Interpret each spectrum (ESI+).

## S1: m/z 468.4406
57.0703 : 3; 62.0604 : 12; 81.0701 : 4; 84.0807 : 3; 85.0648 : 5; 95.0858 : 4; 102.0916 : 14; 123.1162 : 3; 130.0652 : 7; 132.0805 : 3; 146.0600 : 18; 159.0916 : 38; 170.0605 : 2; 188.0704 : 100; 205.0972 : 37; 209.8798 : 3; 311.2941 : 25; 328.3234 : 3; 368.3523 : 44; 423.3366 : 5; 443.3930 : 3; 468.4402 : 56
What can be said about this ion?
C29H58NO3+; most likely C29H57NO3 as [M+H]+. No structure assigned. RT = 8.1 min

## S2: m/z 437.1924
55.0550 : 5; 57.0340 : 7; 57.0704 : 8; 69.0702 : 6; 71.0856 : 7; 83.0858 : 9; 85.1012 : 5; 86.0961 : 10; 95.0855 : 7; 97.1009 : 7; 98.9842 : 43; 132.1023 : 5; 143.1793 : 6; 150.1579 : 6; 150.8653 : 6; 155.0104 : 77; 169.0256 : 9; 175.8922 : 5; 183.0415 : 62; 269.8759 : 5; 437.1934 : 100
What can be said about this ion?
Fragments with one fitting formula: 143.1793 C10H23+, 132.1023 C6H14NO2+, 97.1009 C7H13+, 95.0855 C7H11+, 86.0961 C5H12N+, 83.0858 C6H11+, 71.0856 C5H11+, 69.0702 C5H9+. No confident formula. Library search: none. RT = 8.4 min

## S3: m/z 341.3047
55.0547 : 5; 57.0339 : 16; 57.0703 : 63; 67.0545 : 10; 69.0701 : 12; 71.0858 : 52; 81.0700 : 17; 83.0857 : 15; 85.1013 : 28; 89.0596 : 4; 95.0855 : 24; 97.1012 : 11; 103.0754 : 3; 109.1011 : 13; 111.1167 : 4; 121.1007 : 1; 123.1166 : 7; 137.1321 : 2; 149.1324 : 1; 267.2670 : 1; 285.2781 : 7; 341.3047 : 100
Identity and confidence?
Main product ions: 85.1013 C6H13+, 71.0858 C5H11+, 57.0703 C4H9+. Tentatively the lipid MG 18:0 (C21H42O4, [M+H-H2O]+). Confidence 0.61. RT = 8.5 min

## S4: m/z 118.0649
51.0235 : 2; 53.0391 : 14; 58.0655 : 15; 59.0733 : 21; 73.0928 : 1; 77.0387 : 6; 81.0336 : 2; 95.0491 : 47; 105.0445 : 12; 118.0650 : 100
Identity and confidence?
Peaks explained: 77.0387 C6H5+, 53.0391 C4H5+. Best ion formula, uncertain: C8H8N+. RT = 8.3 min

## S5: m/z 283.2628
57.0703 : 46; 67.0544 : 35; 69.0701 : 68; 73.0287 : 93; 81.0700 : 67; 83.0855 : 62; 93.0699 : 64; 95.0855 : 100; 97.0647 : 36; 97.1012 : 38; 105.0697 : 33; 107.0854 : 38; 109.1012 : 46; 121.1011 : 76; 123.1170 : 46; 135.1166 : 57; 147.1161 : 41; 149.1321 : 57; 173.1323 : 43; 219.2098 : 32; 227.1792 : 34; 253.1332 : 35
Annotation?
C18H35O2+; most likely C18H34O2 as [M+H]+. No structure assigned. Likely class: Fatty Acyls. Confidence 0.84. RT = 8.4 min

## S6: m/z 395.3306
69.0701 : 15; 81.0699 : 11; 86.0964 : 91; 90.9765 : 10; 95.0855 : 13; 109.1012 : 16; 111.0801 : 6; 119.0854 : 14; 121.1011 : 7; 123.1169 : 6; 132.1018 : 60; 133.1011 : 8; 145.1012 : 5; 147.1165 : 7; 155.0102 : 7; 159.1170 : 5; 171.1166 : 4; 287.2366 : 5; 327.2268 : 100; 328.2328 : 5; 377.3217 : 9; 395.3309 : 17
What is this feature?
Fragments with one fitting formula: 133.1011 C10H13+, 132.1018 C6H14NO2+, 119.0854 C9H11+, 109.1012 C8H13+, 95.0855 C7H11+, 86.0964 C5H12N+, 81.0699 C6H9+, 69.0701 C5H9+. Possible markers: 86.0964 (leucine or isoleucine immonium). No confident formula. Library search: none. RT = 8.4 min

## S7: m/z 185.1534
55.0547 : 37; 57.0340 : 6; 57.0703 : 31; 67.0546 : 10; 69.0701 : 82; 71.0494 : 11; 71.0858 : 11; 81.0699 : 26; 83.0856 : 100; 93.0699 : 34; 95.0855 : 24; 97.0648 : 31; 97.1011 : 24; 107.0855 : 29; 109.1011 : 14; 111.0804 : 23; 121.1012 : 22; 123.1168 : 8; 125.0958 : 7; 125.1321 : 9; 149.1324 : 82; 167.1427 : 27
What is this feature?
Losses from the precursor: H2O to 167.1427, 2 H2O to 149.1324. Likely delta-Undecalactone, CCCCCCC1CCCC(=O)O1 or a close isomer (C11H20O2, [M+H]+). Confidence 0.80. RT = 8.5 min.
Structure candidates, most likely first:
- 16% delta-Undecalactone, CCCCCCC1CCCC(=O)O1 as [M+H]+
- 6% 11-hydroxyundecanoic acid, O=C(O)CCCCCCCCCCO as [M+H-H2O]+
- 4% CCCCCCC1(C)CCC(=O)O1 as [M+H]+
- 74% none of these

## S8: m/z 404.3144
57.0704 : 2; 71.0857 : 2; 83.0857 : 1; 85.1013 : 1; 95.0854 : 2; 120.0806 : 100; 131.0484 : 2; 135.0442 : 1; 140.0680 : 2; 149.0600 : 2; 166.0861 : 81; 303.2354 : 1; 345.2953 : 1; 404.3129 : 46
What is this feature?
Assigned ions: 166.0861 C9H12NO2+, 120.0806 C8H10N+. Likely Phe-C16:0, CCCCCCCCCCCCCCCC(=O)NC(Cc1ccccc1)C(=O)O or a close isomer (C25H41NO3, [M+H]+). Confidence 0.83. RT = 8.2 min.
Structure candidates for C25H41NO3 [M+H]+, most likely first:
- 83% Phe-C16:0, CCCCCCCCCCCCCCCC(=O)NC(Cc1ccccc1)C(=O)O
- 17% none of these

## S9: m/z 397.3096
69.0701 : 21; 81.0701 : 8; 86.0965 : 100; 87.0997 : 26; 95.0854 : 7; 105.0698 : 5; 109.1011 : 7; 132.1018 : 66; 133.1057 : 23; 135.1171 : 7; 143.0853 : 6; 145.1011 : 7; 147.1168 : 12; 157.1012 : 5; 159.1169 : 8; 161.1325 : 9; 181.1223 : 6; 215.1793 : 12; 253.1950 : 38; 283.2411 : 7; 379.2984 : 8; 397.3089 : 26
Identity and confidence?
Fragments with one fitting formula: 161.1325 C12H17+, 159.1169 C12H15+, 147.1168 C11H15+, 132.1018 C6H14NO2+, 95.0854 C7H11+, 86.0965 C5H12N+, 81.0701 C6H9+, 69.0701 C5H9+. Possible markers: 86.0965 (leucine or isoleucine immonium). No confident formula. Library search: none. RT = 8.4 min

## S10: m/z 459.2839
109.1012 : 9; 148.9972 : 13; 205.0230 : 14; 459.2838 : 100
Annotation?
C22H45NaO6P+; most likely C22H45O6P as [M+Na]+. No structure assigned. This scan alone may not settle the call. Confidence 0.86. RT = 8.3 min.
Structure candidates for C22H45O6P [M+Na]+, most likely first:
- 15% CCCCCCCCCCCCCCCCCC1OCC(COP(=O)(O)OC)O1 (in silico)
- 85% none of these

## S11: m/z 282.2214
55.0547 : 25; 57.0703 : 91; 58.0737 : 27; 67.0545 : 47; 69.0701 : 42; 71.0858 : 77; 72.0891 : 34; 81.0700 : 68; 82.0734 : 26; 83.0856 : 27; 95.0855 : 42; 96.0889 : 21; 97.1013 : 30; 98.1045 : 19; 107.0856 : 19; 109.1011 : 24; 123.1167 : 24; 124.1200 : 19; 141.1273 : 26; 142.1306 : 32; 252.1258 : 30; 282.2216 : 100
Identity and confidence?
Best ion formula, uncertain: C20H28N+. Confidence 0.65. RT = 8.2 min

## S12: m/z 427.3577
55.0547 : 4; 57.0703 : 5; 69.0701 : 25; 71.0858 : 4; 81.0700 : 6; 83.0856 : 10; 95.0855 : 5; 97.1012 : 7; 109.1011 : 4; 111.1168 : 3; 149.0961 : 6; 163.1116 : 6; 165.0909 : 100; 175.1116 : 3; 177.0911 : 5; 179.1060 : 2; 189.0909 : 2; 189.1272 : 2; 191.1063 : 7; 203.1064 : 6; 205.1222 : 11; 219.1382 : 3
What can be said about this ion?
C29H47O2+; most likely C29H46O2 as [M+H]+. No structure assigned. Likely class: Prenol lipids. Confidence 0.84. RT = 8.1 min.
Structure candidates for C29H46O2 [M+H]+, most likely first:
- 49% CC(C)=CCCC(C)=CCCC(C)CCCC1(C)CCc2c(C)c(O)c(C)c(C)c2O1
- 51% none of these

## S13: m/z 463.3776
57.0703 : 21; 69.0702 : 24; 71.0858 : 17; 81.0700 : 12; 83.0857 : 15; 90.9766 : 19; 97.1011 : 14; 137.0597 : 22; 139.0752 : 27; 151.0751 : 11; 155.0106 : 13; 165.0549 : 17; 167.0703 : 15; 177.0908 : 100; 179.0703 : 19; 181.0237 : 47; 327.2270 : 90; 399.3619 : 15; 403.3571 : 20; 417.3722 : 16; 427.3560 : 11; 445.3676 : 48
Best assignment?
Losses from the precursor: H2O to 445.3676, CH2O2 to 417.3722, C2H4O2 to 403.3571, CH2O2 + H2O to 399.3619. Fragment formulas: 445.3676 C29H49O3+, 177.0908 C11H13O2+, 139.0752 C8H11O2+. Best ion formula, uncertain: C29H51O4+. Confidence 0.51. RT = 8.5 min.
Structure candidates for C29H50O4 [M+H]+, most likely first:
- 11% Alpha-Tocospiro A, CC(=O)C1(O)C(C)=C(C)C(=O)C12CCC(C)(CCCC(C)CCCC(C)CCCC(C)C)O2
- 8% CC1=C(C)C(=O)C2(CCC(C)(O)CCCC(C)CCCC(C)CCCC(C)C)OC2(C)C1=O
- 5% CC(=O)C12OC(C)(CCCC(C)CCCC(C)CCCC(C)C)CCC1(O)C(=O)C(C)=C2C
- 3% CC1=C(CCC(C)(O)CCCC(C)CCCC(C)CCCC(C)C)C(=O)C2(C)OC2(C)C1=O
- 73% none of these

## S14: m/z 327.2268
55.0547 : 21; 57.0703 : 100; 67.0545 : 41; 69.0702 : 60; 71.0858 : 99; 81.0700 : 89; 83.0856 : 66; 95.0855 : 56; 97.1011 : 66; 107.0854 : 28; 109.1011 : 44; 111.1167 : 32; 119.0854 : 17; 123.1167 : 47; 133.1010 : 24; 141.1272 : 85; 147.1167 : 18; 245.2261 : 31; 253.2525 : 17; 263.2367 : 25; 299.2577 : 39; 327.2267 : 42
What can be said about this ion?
Fragments with one fitting formula: 141.1272 C9H17O+, 97.1011 C7H13+, 95.0855 C7H11+, 83.0856 C6H11+, 81.0700 C6H9+, 71.0858 C5H11+, 69.0702 C5H9+, 57.0703 C4H9+. Ranked ion formulas (unconfirmed): C17H31N2O4+ (88% of fragment height). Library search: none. RT = 8.4 min

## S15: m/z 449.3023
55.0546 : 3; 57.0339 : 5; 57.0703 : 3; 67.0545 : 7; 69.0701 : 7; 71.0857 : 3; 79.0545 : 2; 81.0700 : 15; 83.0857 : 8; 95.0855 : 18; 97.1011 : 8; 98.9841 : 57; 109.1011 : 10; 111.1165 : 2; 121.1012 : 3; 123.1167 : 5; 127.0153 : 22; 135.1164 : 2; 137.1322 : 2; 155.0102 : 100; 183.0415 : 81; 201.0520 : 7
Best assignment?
Tentatively the lipid LPA O-20:2 (C23H45O6P, [M+H]+). Confidence 0.66. RT = 8.1 min

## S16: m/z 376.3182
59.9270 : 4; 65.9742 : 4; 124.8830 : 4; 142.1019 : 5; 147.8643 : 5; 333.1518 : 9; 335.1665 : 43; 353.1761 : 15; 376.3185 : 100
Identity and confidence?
The ion is C22H43NNaO2+. Another ion of the same compound would help confirm this. RT = 8.0 min

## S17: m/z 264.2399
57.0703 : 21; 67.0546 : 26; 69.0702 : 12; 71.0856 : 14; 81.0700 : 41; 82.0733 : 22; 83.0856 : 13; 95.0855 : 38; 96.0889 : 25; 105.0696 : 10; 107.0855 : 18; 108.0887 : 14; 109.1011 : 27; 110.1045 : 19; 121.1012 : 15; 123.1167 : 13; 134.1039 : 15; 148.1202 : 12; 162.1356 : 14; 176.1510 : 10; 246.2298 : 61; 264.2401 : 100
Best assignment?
Losses from the precursor: H2O to 246.2298. The ion is C18H31O+. Likely class: Fatty Acyls. The selected precursor is its M+1 isotope peak. Confidence 0.98. RT = 8.5 min

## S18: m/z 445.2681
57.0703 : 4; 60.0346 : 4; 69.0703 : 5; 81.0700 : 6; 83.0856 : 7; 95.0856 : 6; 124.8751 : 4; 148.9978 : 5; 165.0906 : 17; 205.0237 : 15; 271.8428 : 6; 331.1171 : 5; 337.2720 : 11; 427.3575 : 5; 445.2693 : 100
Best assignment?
Tentatively the lipid LPA O-18:1 (C21H43O6P, [M+Na]+). Another ion of the same compound would help confirm this. Confidence 0.69. RT = 8.3 min

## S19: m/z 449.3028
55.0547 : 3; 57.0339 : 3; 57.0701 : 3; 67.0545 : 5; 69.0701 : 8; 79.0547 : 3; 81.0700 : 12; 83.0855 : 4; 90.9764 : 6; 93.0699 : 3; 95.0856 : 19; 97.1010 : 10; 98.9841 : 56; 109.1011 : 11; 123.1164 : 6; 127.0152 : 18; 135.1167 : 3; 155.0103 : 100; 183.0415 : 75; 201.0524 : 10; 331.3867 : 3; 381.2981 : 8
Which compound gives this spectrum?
Tentatively the lipid LPA O-20:2 (C23H45O6P, [M+H]+). Confidence 0.66. RT = 8.5 min

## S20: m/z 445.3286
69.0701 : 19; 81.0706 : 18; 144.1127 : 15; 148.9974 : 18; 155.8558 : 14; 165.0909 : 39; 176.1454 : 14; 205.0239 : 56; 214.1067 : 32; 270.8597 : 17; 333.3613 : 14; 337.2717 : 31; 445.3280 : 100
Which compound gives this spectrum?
Fragments with one fitting formula: 165.0909 C10H13O2+, 144.1127 C6H14N3O+, 69.0701 C5H9+. No confident formula. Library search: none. RT = 8.4 min

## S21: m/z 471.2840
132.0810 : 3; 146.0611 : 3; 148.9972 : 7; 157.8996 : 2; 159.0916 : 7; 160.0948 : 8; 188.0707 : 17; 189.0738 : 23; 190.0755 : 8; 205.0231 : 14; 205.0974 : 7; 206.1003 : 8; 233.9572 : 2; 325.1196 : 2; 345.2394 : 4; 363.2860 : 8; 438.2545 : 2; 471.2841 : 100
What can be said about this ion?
Best ion formula, uncertain: C23H45NaO6P+. This scan alone may not settle the call. RT = 8.1 min

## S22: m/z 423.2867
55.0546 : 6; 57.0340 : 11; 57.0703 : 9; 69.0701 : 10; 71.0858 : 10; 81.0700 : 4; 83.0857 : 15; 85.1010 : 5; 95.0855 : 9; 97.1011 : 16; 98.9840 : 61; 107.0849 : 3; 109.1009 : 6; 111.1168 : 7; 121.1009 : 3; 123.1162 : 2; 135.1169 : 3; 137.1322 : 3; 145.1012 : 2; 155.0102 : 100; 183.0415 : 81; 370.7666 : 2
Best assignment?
Peaks explained: 183.0415 C5H12O5P+, 155.0102 C3H8O5P+, 98.9840 H4O4P+, 97.1011 C7H13+. Probably LPA O-18:1, C21H43O6P, as [M+H]+. Confidence 0.75. RT = 8.3 min

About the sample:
Source given for the study: environmental samples
Acquired on: Q Exactive
This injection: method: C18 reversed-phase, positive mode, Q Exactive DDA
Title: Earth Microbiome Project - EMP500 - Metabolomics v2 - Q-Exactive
